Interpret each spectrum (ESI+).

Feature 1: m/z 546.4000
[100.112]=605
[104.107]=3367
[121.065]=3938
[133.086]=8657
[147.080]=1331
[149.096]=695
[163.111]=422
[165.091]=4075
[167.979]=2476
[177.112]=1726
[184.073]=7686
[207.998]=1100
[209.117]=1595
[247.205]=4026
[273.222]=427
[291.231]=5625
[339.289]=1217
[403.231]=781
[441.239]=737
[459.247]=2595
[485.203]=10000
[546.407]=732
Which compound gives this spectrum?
Small ions: 149.096 C10H13O+, 133.086 C6H13O3+, 121.065 C8H9O+, 104.107 C5H14NO+, 100.112 C6H14N+. No formula scored well. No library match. Observed at 15.4 min.

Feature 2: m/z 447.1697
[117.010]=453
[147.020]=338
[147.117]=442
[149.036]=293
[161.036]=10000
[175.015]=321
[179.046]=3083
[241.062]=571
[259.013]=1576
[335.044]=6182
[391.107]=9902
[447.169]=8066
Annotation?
Neutral losses: C4H8 to 391.107. Candidate ion formulas, none certain: C20H33O7P2+ (100% of fragment height). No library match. Observed at 14.7 min.

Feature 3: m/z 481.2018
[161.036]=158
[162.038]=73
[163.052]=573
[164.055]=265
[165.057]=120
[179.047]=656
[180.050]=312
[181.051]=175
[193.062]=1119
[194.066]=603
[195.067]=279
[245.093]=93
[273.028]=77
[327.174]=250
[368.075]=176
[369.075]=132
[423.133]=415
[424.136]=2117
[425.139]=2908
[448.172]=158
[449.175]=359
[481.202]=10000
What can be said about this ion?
Neutral losses: CH4O to 449.175, C4H8 to 425.139. No formula scored well. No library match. Observed at 13.3 min.

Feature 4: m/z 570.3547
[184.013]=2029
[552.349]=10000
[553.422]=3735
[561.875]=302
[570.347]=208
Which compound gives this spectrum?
Composition C30H53NO7P+; not identified further. A better scan would help confirm this. Observed at 15.5 min.

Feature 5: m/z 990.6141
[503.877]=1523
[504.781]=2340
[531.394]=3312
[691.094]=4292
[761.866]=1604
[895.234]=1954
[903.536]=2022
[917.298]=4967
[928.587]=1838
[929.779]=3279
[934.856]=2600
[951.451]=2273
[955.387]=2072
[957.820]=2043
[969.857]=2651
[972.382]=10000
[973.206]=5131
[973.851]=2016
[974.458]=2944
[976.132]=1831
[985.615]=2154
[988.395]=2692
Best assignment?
Ion formula probably C58H90NO8P2+. Another ion of the same compound would help confirm this. Some main peaks are unassigned, so the spectrum may be mixed. Observed at 12.5 min.

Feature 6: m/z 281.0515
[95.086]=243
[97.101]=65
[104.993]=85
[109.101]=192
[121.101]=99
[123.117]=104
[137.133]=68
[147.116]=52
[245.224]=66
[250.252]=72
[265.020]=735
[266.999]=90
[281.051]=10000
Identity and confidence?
No formula scored well. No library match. Observed at 14.5 min.

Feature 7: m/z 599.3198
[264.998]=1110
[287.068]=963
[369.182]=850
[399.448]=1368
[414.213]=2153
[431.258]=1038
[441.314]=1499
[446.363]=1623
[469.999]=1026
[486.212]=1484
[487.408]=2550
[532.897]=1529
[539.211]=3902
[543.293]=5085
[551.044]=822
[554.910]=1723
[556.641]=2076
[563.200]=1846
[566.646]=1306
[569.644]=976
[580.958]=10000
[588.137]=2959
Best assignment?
Ion formula probably C27H52O12P+. Another ion of the same compound would help confirm this. Observed at 14.1 min.

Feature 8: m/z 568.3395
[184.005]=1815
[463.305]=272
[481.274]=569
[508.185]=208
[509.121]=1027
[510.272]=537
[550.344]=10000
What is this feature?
Composition C30H51NO7P+; not identified further. A better scan would help confirm this. Some main peaks are unassigned, so the spectrum may be mixed. Observed at 14.1 min.

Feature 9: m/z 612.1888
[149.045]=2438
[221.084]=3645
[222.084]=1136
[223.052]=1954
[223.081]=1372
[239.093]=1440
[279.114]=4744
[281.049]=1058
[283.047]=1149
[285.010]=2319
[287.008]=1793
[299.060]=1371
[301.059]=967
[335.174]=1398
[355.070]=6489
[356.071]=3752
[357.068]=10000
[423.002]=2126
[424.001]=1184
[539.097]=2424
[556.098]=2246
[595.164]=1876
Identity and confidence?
Neutral losses: NH3 to 595.164. Small ions: 149.045 C5H9O5+. No formula scored well. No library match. Observed at 13.0 min.

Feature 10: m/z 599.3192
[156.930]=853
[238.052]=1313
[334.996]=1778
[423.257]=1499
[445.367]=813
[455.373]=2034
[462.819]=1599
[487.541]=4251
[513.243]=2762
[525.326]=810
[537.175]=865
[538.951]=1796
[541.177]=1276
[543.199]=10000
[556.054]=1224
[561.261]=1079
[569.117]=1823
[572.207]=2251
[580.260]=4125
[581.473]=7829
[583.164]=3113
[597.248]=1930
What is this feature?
Ion formula probably C32H48NaO9+. Observed at 12.9 min.

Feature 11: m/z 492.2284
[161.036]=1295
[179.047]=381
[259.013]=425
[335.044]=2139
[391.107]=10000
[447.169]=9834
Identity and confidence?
Neutral losses: C2H7N to 447.169. Candidate ion formulas, none certain: C22H40NO7P2+ (100% of fragment height). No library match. Observed at 13.8 min.

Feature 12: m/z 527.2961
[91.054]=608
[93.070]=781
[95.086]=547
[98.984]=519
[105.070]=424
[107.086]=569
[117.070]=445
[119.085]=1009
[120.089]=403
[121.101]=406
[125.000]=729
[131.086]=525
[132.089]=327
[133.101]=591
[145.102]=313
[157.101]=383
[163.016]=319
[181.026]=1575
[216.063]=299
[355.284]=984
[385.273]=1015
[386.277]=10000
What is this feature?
Ion formula probably C27H45NO7P+. What was isolated is the M+1 isotope of that ion. Observed at 14.5 min.

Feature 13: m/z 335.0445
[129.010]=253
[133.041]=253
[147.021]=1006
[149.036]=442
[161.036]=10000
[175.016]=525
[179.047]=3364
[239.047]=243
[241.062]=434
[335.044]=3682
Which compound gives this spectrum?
Reads as metal adduct ion. (p = 0.74). Observed at 13.9 min.

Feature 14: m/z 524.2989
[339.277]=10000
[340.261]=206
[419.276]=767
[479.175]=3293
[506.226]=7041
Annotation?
Composition C24H47NO9P+; not identified further. A better scan would help confirm this. Some main peaks are unassigned, so the spectrum may be mixed. Observed at 13.7 min.

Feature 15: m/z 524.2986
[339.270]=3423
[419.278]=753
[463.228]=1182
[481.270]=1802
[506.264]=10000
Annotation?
C24H47NO9P+; most likely C24H46NO9P as [M+H]+. No structure assigned. A better scan would help confirm this. (p = 0.91). Observed at 14.8 min.
Peak assignments: 506.264: C24H43O9P+•

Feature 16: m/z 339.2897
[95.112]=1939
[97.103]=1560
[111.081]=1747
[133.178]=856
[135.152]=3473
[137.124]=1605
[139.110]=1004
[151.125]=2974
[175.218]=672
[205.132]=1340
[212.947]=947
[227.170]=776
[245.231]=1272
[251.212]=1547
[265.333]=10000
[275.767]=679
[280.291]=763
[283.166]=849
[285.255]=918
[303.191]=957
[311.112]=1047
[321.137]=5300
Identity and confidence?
Composition C21H39O3+; not identified further. A better scan would help confirm this. Observed at 15.2 min.

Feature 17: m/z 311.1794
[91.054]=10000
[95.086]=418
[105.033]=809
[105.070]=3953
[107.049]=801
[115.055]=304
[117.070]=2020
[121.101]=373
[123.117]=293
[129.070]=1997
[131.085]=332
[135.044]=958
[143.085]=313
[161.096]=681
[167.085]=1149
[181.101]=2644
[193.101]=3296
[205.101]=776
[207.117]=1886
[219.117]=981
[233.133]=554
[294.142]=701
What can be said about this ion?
Ion formula probably C24H23+. (p = 0.50). Observed at 14.7 min.
Peak assignments: 233.133: C18H17+; 219.117: C17H15+; 207.117: C16H15+; 205.101: C16H13+; 193.101: C15H13+; 181.101: C14H13+; 167.085: C13H11+; 129.070: C10H9+; 117.070: C9H9+; 105.070: C8H9+; 95.086: C7H11+; 91.054: C7H7+

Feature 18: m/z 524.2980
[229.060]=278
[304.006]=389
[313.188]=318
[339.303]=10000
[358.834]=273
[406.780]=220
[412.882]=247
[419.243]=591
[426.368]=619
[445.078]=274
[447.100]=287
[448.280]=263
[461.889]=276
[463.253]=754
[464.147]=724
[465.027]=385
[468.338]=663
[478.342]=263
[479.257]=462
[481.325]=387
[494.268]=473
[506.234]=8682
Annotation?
Composition C24H47NO9P+; not identified further. A better scan would help confirm this. Observed at 12.7 min.

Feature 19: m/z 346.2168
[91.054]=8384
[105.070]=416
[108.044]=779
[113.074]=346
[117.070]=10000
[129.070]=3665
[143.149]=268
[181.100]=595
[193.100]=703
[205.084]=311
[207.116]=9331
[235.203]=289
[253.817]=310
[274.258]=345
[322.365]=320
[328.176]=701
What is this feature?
Ion formula probably C24H28NO+. (p = 0.60). Observed at 14.3 min.
Peak assignments: 207.116: C16H15+; 181.100: C14H13+; 129.070: C10H9+; 117.070: C9H9+; 108.044: C6H6NO+; 105.070: C8H9+; 91.054: C7H7+

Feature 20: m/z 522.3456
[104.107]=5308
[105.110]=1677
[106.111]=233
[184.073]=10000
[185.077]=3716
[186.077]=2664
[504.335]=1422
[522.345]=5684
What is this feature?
Neutral losses: H2O to 504.335. Small ions: 104.107 C5H14NO+. No formula scored well. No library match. Observed at 14.8 min.

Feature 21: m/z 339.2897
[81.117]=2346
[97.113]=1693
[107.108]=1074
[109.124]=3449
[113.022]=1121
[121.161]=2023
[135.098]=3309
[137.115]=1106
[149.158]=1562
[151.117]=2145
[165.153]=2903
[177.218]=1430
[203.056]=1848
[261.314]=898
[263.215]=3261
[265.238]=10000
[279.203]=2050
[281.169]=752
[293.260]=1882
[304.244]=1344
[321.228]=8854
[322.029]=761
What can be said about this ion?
Composition C21H39O3+; not identified further. A better scan would help confirm this. Observed at 12.7 min.

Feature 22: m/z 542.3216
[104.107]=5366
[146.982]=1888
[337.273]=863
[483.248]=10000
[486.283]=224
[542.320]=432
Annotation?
C26H50NNaO7P+; most likely C26H50NO7P as [M+Na]+. No structure assigned. Likely class: Glycerophospholipids. (p = 0.97). Observed at 14.8 min.
Peak assignments: 542.320: C26H50NNaO7P+ (precursor); 483.248: C23H41NaO7P+; 337.273: C21H37O3+; 146.982: C2H5NaO4P+; 104.107: C5H14NO+

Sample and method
Sample origin: Homo sapiens
Acquired on: LTQ Orbitrap Velos
Preparation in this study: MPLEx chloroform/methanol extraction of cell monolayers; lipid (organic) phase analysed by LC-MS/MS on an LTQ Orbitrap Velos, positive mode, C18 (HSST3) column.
Material: cultured lung cells, lipid extract
Strain: Calu-3
Time: 36 h
Method: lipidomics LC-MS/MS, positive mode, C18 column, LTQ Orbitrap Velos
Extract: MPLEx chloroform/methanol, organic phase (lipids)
Treatment: mock infection
Dataset: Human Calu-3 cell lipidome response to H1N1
